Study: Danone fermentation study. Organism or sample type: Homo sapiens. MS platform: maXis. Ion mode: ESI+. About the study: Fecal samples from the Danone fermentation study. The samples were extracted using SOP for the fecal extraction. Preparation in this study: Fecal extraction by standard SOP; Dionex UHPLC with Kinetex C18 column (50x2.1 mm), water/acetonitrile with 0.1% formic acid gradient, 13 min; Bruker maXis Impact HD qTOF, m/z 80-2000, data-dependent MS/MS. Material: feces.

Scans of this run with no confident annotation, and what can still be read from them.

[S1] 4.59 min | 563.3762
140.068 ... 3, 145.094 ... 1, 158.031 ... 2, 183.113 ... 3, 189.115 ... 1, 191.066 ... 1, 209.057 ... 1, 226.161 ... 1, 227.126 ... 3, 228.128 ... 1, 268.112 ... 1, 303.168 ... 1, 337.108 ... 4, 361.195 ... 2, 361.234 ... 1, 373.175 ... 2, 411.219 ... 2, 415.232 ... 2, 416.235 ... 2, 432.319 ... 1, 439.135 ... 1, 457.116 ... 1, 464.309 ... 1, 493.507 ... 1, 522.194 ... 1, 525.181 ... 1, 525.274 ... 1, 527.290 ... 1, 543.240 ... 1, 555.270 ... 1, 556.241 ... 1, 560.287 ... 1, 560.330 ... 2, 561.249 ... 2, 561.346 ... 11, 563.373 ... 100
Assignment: Composition C27H56NaO10+; not identified further. Another ion of the same compound would help confirm this.

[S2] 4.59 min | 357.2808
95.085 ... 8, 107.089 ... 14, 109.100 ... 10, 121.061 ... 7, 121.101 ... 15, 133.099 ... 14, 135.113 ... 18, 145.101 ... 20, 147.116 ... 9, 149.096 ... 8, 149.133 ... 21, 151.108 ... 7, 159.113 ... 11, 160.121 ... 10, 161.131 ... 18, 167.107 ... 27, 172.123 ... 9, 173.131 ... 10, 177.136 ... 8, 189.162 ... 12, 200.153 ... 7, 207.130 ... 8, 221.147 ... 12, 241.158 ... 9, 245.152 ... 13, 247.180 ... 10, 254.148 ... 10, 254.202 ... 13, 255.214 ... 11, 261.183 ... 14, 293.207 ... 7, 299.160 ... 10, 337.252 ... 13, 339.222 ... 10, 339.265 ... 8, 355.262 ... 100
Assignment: Small ions: 149.096 C10H13O+, 147.116 C11H15+, 145.101 C11H13+, 121.101 C9H13+, 109.100 C8H13+, 95.085 C7H11+.

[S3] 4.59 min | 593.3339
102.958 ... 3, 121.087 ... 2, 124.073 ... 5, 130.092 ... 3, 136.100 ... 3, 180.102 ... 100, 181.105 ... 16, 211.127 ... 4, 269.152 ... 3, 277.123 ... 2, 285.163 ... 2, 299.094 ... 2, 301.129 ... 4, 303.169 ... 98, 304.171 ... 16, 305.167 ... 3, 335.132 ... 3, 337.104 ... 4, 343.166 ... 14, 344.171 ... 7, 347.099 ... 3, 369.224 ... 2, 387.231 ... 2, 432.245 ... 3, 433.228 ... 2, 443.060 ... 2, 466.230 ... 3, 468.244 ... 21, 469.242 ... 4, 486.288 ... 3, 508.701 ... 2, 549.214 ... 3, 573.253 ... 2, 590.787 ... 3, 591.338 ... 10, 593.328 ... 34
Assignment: Tentative composition C33H45N4O6+. A better scan would help confirm this.

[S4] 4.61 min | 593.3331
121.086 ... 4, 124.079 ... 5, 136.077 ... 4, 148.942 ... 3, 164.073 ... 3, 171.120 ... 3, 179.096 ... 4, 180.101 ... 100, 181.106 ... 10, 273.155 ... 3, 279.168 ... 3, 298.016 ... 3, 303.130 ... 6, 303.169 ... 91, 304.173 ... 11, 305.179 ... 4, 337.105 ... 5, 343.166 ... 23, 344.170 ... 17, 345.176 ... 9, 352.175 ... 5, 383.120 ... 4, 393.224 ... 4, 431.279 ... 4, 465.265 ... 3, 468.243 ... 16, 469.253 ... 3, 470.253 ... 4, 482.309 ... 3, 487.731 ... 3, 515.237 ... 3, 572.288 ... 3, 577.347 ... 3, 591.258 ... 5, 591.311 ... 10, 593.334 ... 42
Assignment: Tentatively Urobilinogen, CCC1=C(C)C(Cc2[nH]c(Cc3[nH]c(CC4NC(=O)C(C)=C4CC)c(C)c3CCC(=O)O)c(CCC(=O)O)c2C)NC1=O (C33H44N4O6, [M+H]+). Class: Tetrapyrroles and derivatives.
Chance of each structure for C33H44N4O6 [M+H]+: Urobilinogen, CCC1=C(C)C(Cc2[nH]c(Cc3[nH]c(CC4NC(=O)C(C)=C4CC)c(C)c3CCC(=O)O)c(CCC(=O)O)c2C)NC1=O, p=61%; CCC1=C(C)C(Cc2[nH]c(Cc3[nH]c(CC4NC(=O)C(CC)=C4C)c(C)c3CCC(=O)O)c(CCC(=O)O)c2C)NC1=O, p=6%; other, p=33%
Peak formulas, by exact mass: 593.334 = C33H45N4O6+ precursor; 470.253 = C27H36NO6+; 352.175 = C18H26NO6+; 345.176 = C14H25N4O6+; 337.105 = C20H17O5+; 303.169 = C17H23N2O3+; 303.130 = C11H19N4O6+; 180.101 = C10H14NO2+

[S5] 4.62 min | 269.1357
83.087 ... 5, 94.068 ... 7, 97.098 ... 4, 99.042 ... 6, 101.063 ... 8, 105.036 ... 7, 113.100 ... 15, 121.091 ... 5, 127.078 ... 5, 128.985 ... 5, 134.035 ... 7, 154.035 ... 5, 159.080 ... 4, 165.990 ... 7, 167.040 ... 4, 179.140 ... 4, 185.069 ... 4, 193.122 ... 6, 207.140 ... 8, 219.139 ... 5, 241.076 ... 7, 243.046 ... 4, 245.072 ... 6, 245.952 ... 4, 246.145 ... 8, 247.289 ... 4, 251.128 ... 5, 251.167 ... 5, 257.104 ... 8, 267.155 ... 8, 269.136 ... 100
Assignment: Composition C12H22NaO5+; not identified further. Another ion of the same compound would help confirm this.

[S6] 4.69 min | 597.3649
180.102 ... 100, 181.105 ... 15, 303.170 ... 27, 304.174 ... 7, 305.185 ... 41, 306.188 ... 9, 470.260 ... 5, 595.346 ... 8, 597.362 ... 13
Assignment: [M+H]+ of C33H48N4O6, probably Stercobilinogen, CCC1C(=O)NC(Cc2[nH]c(Cc3[nH]c(CC4NC(=O)C(C)C4CC)c(C)c3CCC(=O)O)c(CCC(=O)O)c2C)C1C. Class: Tetrapyrroles and derivatives.
Chance of each structure for C33H48N4O6 [M+H]+: Stercobilinogen, CCC1C(=O)NC(Cc2[nH]c(Cc3[nH]c(CC4NC(=O)C(C)C4CC)c(C)c3CCC(=O)O)c(CCC(=O)O)c2C)C1C, p=72%; other, p=28%
Peak formulas, by exact mass: 597.362 = C33H49N4O6+ precursor; 305.185 = C17H25N2O3+; 303.170 = C17H23N2O3+; 180.102 = C10H14NO2+

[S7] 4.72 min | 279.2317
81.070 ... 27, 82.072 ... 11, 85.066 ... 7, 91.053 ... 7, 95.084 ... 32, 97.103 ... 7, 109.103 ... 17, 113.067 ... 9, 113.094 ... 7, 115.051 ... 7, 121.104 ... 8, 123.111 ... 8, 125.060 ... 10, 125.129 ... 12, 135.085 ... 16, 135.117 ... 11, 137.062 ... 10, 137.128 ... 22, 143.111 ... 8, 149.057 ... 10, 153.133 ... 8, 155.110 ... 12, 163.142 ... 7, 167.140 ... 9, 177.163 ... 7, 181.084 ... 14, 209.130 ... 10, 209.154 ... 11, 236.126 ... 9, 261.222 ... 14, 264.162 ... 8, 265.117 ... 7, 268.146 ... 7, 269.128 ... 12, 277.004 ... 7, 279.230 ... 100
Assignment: Composition C18H31O2+; not identified further.

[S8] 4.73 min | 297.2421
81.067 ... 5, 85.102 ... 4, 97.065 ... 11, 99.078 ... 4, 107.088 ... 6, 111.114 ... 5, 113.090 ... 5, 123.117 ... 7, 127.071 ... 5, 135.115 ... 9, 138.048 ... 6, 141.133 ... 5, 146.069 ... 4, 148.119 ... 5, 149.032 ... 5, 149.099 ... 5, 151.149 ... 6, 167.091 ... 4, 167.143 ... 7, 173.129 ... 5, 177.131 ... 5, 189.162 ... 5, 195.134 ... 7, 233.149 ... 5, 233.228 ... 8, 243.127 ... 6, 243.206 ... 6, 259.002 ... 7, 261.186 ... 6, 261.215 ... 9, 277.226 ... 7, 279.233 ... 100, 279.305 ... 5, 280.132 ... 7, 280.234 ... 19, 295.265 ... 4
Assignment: Composition C18H33O3+; not identified further.

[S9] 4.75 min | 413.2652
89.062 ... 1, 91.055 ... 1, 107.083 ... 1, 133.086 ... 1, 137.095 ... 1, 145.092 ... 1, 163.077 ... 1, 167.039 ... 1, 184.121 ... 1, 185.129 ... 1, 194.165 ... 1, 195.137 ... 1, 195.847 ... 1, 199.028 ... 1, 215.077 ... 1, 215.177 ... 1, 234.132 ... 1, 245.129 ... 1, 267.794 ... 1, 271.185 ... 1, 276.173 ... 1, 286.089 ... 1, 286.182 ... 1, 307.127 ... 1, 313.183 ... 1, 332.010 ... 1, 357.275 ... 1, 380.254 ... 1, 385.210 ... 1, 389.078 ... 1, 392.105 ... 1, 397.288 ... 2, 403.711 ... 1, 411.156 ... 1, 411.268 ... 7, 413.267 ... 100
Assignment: Tentative composition C24H38NaO4+. A better scan would help confirm this.

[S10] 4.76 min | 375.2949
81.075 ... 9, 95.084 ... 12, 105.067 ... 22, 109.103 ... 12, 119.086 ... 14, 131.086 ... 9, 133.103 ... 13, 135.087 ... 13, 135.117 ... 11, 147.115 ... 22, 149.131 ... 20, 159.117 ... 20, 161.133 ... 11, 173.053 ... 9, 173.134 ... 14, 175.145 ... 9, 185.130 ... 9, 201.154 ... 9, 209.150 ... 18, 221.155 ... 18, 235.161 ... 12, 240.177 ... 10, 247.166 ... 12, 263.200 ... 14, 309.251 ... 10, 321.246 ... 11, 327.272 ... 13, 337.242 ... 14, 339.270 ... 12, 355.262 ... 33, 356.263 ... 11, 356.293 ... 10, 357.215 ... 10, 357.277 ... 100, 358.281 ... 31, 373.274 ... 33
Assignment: Small ions: 161.133 C12H17+, 149.131 C11H17+, 147.115 C11H15+, 131.086 C10H11+, 95.084 C7H11+.

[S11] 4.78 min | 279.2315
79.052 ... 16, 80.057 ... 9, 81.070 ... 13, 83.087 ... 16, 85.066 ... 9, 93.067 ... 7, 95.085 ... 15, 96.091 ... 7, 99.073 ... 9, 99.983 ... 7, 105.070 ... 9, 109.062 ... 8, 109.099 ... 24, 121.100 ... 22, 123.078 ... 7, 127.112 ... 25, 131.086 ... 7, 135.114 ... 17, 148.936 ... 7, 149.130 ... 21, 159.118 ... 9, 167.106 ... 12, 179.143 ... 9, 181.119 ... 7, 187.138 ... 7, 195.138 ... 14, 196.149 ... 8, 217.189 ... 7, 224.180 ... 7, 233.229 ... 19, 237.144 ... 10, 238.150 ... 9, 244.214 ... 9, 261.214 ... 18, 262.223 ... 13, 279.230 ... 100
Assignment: Composition C18H31O2+; not identified further.

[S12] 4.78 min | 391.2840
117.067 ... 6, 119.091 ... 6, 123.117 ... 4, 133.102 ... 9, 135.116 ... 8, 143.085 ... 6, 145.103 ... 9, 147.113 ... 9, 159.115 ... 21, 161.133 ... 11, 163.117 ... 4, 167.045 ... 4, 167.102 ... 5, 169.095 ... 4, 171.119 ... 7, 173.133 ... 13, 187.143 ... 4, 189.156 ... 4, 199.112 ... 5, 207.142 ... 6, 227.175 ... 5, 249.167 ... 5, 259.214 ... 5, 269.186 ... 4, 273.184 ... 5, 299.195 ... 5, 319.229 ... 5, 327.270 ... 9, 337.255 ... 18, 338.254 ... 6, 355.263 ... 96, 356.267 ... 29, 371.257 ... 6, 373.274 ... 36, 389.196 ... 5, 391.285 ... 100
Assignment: Neutral losses: H2O to 373.274, 2 H2O to 355.263. Small ions: 161.133 C12H17+, 143.085 C11H11+, 135.116 C10H15+.

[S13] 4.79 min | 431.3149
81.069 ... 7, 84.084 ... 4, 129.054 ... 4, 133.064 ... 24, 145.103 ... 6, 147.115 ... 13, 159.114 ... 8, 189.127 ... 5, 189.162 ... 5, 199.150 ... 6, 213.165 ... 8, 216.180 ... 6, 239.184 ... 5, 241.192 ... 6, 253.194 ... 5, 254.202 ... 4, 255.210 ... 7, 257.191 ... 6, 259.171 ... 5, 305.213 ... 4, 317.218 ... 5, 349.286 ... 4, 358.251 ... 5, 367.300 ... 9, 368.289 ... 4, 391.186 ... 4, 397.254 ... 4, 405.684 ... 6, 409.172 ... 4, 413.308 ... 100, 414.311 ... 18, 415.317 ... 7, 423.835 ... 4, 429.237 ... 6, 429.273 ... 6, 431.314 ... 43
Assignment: Composition C27H43O4+; not identified further.

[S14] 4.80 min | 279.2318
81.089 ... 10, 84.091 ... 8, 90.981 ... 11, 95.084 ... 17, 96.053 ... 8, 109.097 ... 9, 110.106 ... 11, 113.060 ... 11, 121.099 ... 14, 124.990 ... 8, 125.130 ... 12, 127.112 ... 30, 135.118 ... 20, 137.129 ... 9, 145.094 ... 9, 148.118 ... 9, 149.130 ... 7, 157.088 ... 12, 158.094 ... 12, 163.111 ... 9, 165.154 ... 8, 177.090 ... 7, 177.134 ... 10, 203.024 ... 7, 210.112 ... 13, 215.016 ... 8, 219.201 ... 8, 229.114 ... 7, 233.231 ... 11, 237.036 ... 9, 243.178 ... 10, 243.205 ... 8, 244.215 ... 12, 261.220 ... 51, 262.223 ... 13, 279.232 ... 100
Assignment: Composition C18H31O2+; not identified further.

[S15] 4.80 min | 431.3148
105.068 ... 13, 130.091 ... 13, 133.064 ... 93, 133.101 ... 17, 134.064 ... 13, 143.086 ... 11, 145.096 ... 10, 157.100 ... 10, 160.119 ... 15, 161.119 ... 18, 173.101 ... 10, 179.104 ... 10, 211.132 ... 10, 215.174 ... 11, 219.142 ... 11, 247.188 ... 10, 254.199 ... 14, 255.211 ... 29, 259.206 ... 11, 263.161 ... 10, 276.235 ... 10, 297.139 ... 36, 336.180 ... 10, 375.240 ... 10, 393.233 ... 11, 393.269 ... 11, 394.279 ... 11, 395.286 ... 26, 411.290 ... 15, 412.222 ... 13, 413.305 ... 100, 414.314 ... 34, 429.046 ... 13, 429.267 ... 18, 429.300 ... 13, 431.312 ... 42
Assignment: Composition C27H43O4+; not identified further.

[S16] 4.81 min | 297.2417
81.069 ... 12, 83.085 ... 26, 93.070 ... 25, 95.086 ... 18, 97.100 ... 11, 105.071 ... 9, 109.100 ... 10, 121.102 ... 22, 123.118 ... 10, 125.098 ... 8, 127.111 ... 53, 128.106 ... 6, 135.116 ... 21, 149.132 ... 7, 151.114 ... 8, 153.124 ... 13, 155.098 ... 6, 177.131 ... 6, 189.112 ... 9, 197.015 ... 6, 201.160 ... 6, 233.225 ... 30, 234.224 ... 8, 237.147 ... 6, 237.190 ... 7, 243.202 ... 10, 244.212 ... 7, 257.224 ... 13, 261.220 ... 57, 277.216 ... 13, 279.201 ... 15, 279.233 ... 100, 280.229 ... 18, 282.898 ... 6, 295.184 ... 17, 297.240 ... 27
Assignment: Composition C18H33O3+; not identified further.
Peak formulas, by exact mass: 297.240 = C18H33O3+ precursor; 261.220 = C18H29O+; 233.225 = C17H29+; 149.132 = C11H17+; 135.116 = C10H15+; 127.111 = C8H15O+; 109.100 = C8H13+; 95.086 = C7H11+; 93.070 = C7H9+; 83.085 = C6H11+; 81.069 = C6H9+
